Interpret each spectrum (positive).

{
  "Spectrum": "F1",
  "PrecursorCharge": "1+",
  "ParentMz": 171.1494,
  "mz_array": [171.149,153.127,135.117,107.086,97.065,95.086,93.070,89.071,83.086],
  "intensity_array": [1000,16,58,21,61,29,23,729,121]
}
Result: C9H19N2O+; most likely C9H18N2O as [M+H]+. No structure assigned. Observed at 337 s.
Candidates for C9H18N2O [M+H]+, with the chance of each: 3-Cyclohexyl-1,1-dimethylurea, CN(C)C(=O)NC1CCCCC1 (14%); 1-Cyclohexyl-3-ethylurea, CCNC(=O)NC1CCCCC1 (5%); none of these (81%)
Peak formulas, by exact mass: 171.149 precursor; 97.065 C6H9O+ loss of C3H10N2; 89.071 C3H9N2O+ loss of C6H10; 83.086 C6H11+ loss of C3H8N2O

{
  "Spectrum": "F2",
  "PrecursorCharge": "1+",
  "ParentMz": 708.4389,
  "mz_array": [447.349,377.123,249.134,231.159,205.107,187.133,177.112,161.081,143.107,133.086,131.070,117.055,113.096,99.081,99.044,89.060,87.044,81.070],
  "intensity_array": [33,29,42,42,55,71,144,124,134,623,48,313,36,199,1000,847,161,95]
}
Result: C31H66NO16+; most likely C31H62O16 as [M+NH4]+. No structure assigned. Observed at 356 s.
Peak formulas, by exact mass: 249.134 C11H21O6+; 231.159 C12H23O4+; 205.107 C9H17O5+; 187.133 C10H19O3+; 177.112 C8H17O4+; 161.081 C7H13O4+; 143.107 C8H15O2+; 131.070 C6H11O3+; 117.055 C5H9O3+; 99.081 C6H11O+; 99.044 C5H7O2+; 89.060 C4H9O2+; 87.044 C4H7O2+; 81.070 C6H9+

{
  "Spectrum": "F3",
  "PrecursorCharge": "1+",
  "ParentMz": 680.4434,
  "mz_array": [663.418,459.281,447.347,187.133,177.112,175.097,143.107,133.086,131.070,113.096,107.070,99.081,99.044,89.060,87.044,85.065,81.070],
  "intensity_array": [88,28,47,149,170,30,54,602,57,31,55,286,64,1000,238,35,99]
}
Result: [M+NH4]+ of C30H62O15; a weak lead is OCCOCCOCCOCCOCCOCCOCCCCOCCOCCOCCOCCOCCOCCOCCO or something close to it. Class: Organooxygen compounds. Observed at 333 s.
Candidates for C30H62O15 [M+NH4]+, with the chance of each: CCOCCOCCOCCOCCOCCOCCOCCOCCOCCOCCOCCOCCOCCOCCO (30%); OCCOCCOCCOCCOCCOCCOCCCCOCCOCCOCCOCCOCCOCCOCCO (17%); none of these (53%)
Peak formulas, by exact mass: 663.418 C30H63O15+ loss of NH3; 187.133 C10H19O3+; 177.112 C8H17O4+; 143.107 C8H15O2+; 131.070 C6H11O3+; 107.070 C4H11O3+; 99.081 C6H11O+; 99.044 C5H7O2+; 89.060 C4H9O2+; 87.044 C4H7O2+; 81.070 C6H9+

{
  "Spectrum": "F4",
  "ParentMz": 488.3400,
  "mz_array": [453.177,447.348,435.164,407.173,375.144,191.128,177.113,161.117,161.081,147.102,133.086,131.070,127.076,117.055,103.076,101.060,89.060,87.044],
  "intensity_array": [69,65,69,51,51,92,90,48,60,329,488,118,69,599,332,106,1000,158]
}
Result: By mass alone: 161.081 C7H13O4+, 147.102 C7H15O3+, 131.070 C6H11O3+, 127.076 C7H11O2+, 117.055 C5H9O3+, 103.076 C5H11O2+, 101.060 C5H9O2+, 89.060 C4H9O2+, 87.044 C4H7O2+. Commonly read as 89.060 (polyethylene glycol unit), though other structures fit. Observed at 329 s.

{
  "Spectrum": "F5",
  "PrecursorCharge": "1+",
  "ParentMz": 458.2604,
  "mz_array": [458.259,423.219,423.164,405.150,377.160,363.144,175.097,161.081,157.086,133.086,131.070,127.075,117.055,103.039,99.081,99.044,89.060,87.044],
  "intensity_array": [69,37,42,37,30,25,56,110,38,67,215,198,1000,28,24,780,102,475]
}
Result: [M+NH4]+ of C19H36O11; a weak lead is COC(=O)CCOCCOCCOCCOCCOCCOCCOCC(=O)OC or something close to it. Class: Carboxylic acids and derivatives. Observed at 337 s.
Candidates for C19H36O11 [M+NH4]+, with the chance of each: COC(=O)CCOCCOCCOCCOCCOCCOCCOCCC(=O)O (22%); COC(=O)CCOCCOCCOCCOCCOCCOCCOCC(=O)OC (14%); none of these (64%)
Peak formulas, by exact mass: 458.259 precursor; 175.097 C8H15O4+; 161.081 C7H13O4+; 131.070 C6H11O3+; 127.075 C7H11O2+; 117.055 C5H9O3+; 99.044 C5H7O2+; 89.060 C4H9O2+; 87.044 C4H7O2+

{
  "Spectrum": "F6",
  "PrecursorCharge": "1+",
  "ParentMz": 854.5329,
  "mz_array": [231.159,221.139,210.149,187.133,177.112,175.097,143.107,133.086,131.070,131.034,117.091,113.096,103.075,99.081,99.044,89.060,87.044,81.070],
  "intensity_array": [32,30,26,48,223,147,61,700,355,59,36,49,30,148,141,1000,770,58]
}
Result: C38H80NO19+; most likely C38H76O19 as [M+NH4]+. No structure assigned. Observed at 412 s.
Peak formulas, by exact mass: 187.133 C10H19O3+; 177.112 C8H17O4+; 175.097 C8H15O4+; 143.107 C8H15O2+; 131.070 C6H11O3+; 131.034 C5H7O4+; 113.096 C7H13O+; 99.081 C6H11O+; 99.044 C5H7O2+; 89.060 C4H9O2+; 87.044 C4H7O2+; 81.070 C6H9+

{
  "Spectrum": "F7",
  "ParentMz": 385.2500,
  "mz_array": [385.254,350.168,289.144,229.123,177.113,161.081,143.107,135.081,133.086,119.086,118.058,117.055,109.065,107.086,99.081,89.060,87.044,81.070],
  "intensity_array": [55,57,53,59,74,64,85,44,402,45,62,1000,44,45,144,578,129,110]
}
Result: By mass alone: 161.081 C7H13O4+, 143.107 C8H15O2+, 117.055 C5H9O3+, 99.081 C6H11O+, 89.060 C4H9O2+, 87.044 C4H7O2+, 81.070 C6H9+. Commonly read as 89.060 (polyethylene glycol unit), though other structures fit. Observed at 386 s.

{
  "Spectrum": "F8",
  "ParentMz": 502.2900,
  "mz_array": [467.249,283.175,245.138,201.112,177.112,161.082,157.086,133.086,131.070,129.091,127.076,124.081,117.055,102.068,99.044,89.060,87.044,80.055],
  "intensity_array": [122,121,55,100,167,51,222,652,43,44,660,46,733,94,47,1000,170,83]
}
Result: By mass alone: 157.086 C8H13O3+, 127.076 C7H11O2+, 117.055 C5H9O3+, 89.060 C4H9O2+, 87.044 C4H7O2+. Commonly read as 89.060 (polyethylene glycol unit), though other structures fit. Observed at 334 s.

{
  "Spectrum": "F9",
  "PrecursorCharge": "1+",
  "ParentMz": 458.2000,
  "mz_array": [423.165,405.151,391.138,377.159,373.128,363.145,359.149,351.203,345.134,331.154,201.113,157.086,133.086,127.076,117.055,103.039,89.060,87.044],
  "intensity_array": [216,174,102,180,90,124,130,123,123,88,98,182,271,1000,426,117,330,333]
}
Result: By mass alone: 157.086 C8H13O3+, 127.076 C7H11O2+, 117.055 C5H9O3+, 103.039 C4H7O3+, 89.060 C4H9O2+, 87.044 C4H7O2+. Commonly read as 89.060 (polyethylene glycol unit), though other structures fit. Observed at 334 s.

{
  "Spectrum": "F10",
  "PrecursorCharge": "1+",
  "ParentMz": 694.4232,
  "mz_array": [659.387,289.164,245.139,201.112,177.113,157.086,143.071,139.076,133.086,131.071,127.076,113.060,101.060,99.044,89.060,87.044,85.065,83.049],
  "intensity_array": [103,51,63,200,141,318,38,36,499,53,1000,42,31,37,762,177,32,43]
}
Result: Ion formula probably C30H64NO16+. Observed at 333 s.
Peak formulas, by exact mass: 659.387 C30H59O15+ loss of H2O + NH3; 289.164 C14H25O6+; 245.139 C12H21O5+; 201.112 C10H17O4+; 177.113 C8H17O4+; 157.086 C8H13O3+; 131.071 C6H11O3+; 127.076 C7H11O2+; 113.060 C6H9O2+; 89.060 C4H9O2+; 87.044 C4H7O2+; 83.049 C5H7O+

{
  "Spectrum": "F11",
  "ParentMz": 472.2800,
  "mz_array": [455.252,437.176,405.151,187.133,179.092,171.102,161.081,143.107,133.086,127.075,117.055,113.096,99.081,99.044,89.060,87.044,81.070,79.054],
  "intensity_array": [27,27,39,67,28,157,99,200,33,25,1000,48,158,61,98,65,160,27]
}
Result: By mass alone: 171.102 C9H15O3+, 161.081 C7H13O4+, 143.107 C8H15O2+, 117.055 C5H9O3+, 99.081 C6H11O+, 99.044 C5H7O2+, 89.060 C4H9O2+, 87.044 C4H7O2+, 81.070 C6H9+. Formula candidates: C26H38N3O5+ 0.31. Observed at 407 s.

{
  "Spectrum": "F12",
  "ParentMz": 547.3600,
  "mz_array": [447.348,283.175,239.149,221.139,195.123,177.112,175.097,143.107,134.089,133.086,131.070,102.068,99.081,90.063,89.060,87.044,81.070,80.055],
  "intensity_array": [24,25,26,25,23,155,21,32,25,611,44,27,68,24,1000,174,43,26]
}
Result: By mass alone: 99.081 C6H11O+, 89.060 C4H9O2+, 87.044 C4H7O2+. Commonly read as 89.060 (polyethylene glycol unit), though other structures fit. Formula candidates: C27H51N2O9+ 0.23; C30H52NaO7+ 0.10. Observed at 383 s.

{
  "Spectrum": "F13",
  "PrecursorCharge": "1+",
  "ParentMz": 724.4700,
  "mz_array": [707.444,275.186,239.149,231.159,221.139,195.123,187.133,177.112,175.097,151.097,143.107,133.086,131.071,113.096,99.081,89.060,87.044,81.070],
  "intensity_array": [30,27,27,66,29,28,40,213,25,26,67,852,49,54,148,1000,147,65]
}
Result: Ion formula probably C32H70NO16+. Observed at 347 s.
Candidates for C32H66O16 [M+NH4]+, with the chance of each: OCCOCCOCCOCCOCCOCCOCCOCCCCOCCOCCOCCOCCOCCOCCOCCO (in silico) (11%); CCOCCOCCOCCOCCOCCOCCOCCOCCOCCOCCOCCOCCOCCOCCOCCO (4%); none of these (85%)
Peak formulas, by exact mass: 231.159 C12H23O4+; 177.112 C8H17O4+; 143.107 C8H15O2+; 131.071 C6H11O3+; 113.096 C7H13O+; 99.081 C6H11O+; 89.060 C4H9O2+; 87.044 C4H7O2+; 81.070 C6H9+

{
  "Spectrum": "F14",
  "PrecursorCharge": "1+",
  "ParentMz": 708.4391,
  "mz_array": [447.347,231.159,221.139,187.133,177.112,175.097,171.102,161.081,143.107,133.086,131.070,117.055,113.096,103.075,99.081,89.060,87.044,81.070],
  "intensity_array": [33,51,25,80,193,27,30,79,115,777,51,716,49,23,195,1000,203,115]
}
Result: Ion formula probably C31H66NO16+. Observed at 386 s.
Peak formulas, by exact mass: 231.159 C12H23O4+; 187.133 C10H19O3+; 177.112 C8H17O4+; 161.081 C7H13O4+; 143.107 C8H15O2+; 131.070 C6H11O3+; 117.055 C5H9O3+; 113.096 C7H13O+; 99.081 C6H11O+; 89.060 C4H9O2+; 87.044 C4H7O2+; 81.070 C6H9+

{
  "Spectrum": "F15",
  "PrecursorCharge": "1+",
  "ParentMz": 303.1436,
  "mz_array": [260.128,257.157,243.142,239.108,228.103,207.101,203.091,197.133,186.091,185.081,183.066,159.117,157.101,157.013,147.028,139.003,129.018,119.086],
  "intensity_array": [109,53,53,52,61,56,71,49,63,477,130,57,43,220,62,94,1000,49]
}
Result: C14H23O7+; most likely C14H22O7 as [M+H]+. No structure assigned. Class: Carboxylic acids and derivatives. Observed at 340 s.
Peak formulas, by exact mass: 207.101 C12H15O3+ loss of C2H8O4; 203.091 C9H15O5+; 185.081 C9H13O4+; 183.066 C9H11O4+; 159.117 C12H15+; 157.101 C12H13+; 157.013 C6H5O5+; 147.028 C5H7O5+; 129.018 C5H5O4+; 119.086 C9H11+

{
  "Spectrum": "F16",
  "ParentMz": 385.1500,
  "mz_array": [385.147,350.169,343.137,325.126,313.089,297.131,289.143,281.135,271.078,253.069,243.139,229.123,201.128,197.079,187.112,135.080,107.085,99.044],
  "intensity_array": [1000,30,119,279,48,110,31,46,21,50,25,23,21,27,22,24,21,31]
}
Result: By mass alone: 135.080 C9H11O+, 107.085 C8H11+, 99.044 C5H7O2+. Observed at 410 s.

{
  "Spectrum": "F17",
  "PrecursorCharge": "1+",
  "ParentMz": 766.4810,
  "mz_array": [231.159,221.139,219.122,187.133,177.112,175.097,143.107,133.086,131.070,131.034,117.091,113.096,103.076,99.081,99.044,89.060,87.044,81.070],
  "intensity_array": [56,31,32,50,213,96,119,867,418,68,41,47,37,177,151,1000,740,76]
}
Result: C34H72NO17+; most likely C34H68O17 as [M+NH4]+. No structure assigned. Observed at 404 s.
Peak formulas, by exact mass: 231.159 C12H23O4+; 187.133 C10H19O3+; 177.112 C8H17O4+; 175.097 C8H15O4+; 143.107 C8H15O2+; 131.070 C6H11O3+; 131.034 C5H7O4+; 117.091 C6H13O2+; 113.096 C7H13O+; 99.081 C6H11O+; 99.044 C5H7O2+; 89.060 C4H9O2+; 87.044 C4H7O2+; 81.070 C6H9+

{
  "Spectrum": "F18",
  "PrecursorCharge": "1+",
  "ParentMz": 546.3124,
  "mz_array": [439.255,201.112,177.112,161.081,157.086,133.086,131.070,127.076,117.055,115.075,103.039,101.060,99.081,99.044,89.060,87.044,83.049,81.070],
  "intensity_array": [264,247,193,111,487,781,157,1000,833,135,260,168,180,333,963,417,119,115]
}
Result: C23H48NO13+; most likely C23H44O13 as [M+NH4]+. No structure assigned. Class: Carboxylic acids and derivatives. A better scan would help confirm this. Observed at 358 s.
Candidates for C23H44O13 [M+NH4]+, with the chance of each: COC(=O)CCOCCOCCOCCOCCOCCOCCOCCOCCOCCC(=O)O (17%); COC(=O)CCOCCOCCOCCOCCOCCOCCOCCOCCOCC(=O)OC (5%); none of these (78%)
Peak formulas, by exact mass: 439.255 C20H39O10+; 201.112 C10H17O4+; 177.112 C8H17O4+; 161.081 C7H13O4+; 157.086 C8H13O3+; 131.070 C6H11O3+; 127.076 C7H11O2+; 117.055 C5H9O3+; 115.075 C6H11O2+; 103.039 C4H7O3+; 101.060 C5H9O2+; 99.081 C6H11O+; 99.044 C5H7O2+; 89.060 C4H9O2+; 87.044 C4H7O2+; 83.049 C5H7O+; 81.070 C6H9+

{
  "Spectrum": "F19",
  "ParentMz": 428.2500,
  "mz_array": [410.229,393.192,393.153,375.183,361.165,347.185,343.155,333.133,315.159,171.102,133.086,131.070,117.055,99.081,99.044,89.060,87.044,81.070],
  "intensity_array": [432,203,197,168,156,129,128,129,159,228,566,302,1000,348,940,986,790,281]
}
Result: Ion formula probably C18H38NO10+. A better scan would help confirm this. Observed at 403 s.
Peak formulas, by exact mass: 171.102 C9H15O3+; 131.070 C6H11O3+; 117.055 C5H9O3+; 99.081 C6H11O+; 99.044 C5H7O2+; 89.060 C4H9O2+; 87.044 C4H7O2+; 81.070 C6H9+

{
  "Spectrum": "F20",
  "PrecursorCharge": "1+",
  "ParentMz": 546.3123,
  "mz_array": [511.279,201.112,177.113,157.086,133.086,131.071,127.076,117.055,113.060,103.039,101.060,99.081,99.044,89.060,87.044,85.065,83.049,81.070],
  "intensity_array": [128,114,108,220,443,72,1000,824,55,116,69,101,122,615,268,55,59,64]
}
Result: C23H48NO13+; most likely C23H44O13 as [M+NH4]+. No structure assigned. Class: Carboxylic acids and derivatives. A better scan would help confirm this. Observed at 352 s.
Candidates for C23H44O13 [M+NH4]+, with the chance of each: COC(=O)CCOCCOCCOCCOCCOCCOCCOCCOCCOCCC(=O)O (15%); COC(=O)CCOCCOCCOCCOCCOCCOCCOCCOCCOCC(=O)OC (5%); none of these (80%)
Peak formulas, by exact mass: 201.112 C10H17O4+; 177.113 C8H17O4+; 157.086 C8H13O3+; 131.071 C6H11O3+; 127.076 C7H11O2+; 117.055 C5H9O3+; 113.060 C6H9O2+; 103.039 C4H7O3+; 101.060 C5H9O2+; 99.081 C6H11O+; 99.044 C5H7O2+; 89.060 C4H9O2+; 87.044 C4H7O2+; 85.065 C5H9O+; 83.049 C5H7O+; 81.070 C6H9+

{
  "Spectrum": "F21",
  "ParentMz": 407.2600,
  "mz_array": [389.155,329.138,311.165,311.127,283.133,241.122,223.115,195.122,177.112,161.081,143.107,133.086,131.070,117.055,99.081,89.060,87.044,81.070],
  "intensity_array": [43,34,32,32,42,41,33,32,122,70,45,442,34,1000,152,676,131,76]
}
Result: By mass alone: 161.081 C7H13O4+, 117.055 C5H9O3+, 99.081 C6H11O+, 89.060 C4H9O2+, 87.044 C4H7O2+, 81.070 C6H9+. Commonly read as 89.060 (polyethylene glycol unit), though other structures fit. Observed at 390 s.

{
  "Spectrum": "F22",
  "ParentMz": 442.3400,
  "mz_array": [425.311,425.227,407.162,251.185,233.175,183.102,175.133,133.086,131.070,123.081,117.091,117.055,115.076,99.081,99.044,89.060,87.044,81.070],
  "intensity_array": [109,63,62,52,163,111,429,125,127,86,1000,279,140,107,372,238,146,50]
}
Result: [M+NH4]+ of C21H44O8; a weak lead is PPG (7), CC(O)COC(C)COC(C)COC(C)COC(C)COC(C)COC(C)CO or something close to it. Observed at 426 s.
Candidates for C21H44O8 [M+NH4]+, with the chance of each: PPG (7), CC(O)COC(C)COC(C)COC(C)COC(C)COC(C)COC(C)CO (8%); OCCCOCCCOCCCOCCCOCCCOCCCOCCCO (3%); none of these (89%)
Peak formulas, by exact mass: 425.311 C21H45O8+ loss of NH3; 251.185 C12H27O5+; 233.175 C12H25O4+; 183.102 C10H15O3+; 175.133 C9H19O3+; 131.070 C6H11O3+; 123.081 C8H11O+; 117.091 C6H13O2+; 117.055 C5H9O3+; 115.076 C6H11O2+; 99.081 C6H11O+; 99.044 C5H7O2+; 89.060 C4H9O2+; 87.044 C4H7O2+; 81.070 C6H9+

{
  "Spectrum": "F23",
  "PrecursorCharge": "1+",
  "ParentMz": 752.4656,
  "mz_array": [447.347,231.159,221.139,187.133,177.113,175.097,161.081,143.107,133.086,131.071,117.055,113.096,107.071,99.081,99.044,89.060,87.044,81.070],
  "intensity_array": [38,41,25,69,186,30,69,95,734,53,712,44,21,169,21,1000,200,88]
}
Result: Ion formula probably C33H70NO17+. Observed at 391 s.
Peak formulas, by exact mass: 231.159 C12H23O4+; 187.133 C10H19O3+; 177.113 C8H17O4+; 161.081 C7H13O4+; 143.107 C8H15O2+; 131.071 C6H11O3+; 117.055 C5H9O3+; 113.096 C7H13O+; 99.081 C6H11O+; 89.060 C4H9O2+; 87.044 C4H7O2+; 81.070 C6H9+

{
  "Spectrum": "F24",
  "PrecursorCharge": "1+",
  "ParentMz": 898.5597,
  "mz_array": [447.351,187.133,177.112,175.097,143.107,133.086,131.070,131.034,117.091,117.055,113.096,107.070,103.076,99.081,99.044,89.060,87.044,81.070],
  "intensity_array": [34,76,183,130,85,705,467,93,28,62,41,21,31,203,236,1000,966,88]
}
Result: C40H84NO20+; most likely C40H80O20 as [M+NH4]+. No structure assigned. Observed at 411 s.
Peak formulas, by exact mass: 187.133 C10H19O3+; 177.112 C8H17O4+; 175.097 C8H15O4+; 143.107 C8H15O2+; 131.070 C6H11O3+; 131.034 C5H7O4+; 117.055 C5H9O3+; 113.096 C7H13O+; 99.081 C6H11O+; 99.044 C5H7O2+; 89.060 C4H9O2+; 87.044 C4H7O2+; 81.070 C6H9+

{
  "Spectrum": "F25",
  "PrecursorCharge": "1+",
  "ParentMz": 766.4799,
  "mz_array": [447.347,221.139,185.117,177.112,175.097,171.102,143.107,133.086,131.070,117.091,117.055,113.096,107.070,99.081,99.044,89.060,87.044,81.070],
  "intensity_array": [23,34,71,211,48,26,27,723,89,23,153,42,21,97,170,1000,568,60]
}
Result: C34H72NO17+; most likely C34H68O17 as [M+NH4]+. No structure assigned. Observed at 410 s.
Peak formulas, by exact mass: 185.117 C10H17O3+; 177.112 C8H17O4+; 175.097 C8H15O4+; 131.070 C6H11O3+; 117.055 C5H9O3+; 113.096 C7H13O+; 99.081 C6H11O+; 99.044 C5H7O2+; 89.060 C4H9O2+; 87.044 C4H7O2+; 81.070 C6H9+

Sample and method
Source given for the study: environmental samples
Instrument: Q Exactive
Preparation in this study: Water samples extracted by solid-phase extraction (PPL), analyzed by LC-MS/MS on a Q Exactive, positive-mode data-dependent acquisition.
Extract: solid-phase extraction (PPL)
Material: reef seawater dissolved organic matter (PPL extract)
Setting: coral reef, Moorea
Data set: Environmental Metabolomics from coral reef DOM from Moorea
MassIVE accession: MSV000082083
